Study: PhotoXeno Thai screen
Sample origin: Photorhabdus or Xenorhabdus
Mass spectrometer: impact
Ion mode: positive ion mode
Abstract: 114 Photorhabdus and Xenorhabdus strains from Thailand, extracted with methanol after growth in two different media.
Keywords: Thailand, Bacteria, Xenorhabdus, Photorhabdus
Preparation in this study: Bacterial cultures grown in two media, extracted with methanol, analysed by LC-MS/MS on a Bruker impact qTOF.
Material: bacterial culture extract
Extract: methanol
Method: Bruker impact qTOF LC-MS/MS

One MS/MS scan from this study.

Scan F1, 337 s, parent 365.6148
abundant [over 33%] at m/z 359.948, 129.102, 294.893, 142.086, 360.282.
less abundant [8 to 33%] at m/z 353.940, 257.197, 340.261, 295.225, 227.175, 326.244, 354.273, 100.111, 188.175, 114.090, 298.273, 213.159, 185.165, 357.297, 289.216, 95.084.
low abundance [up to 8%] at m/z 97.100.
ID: Small ions: 100.111 C6H14N+, 97.100 C7H13+. No confident formula. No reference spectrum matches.
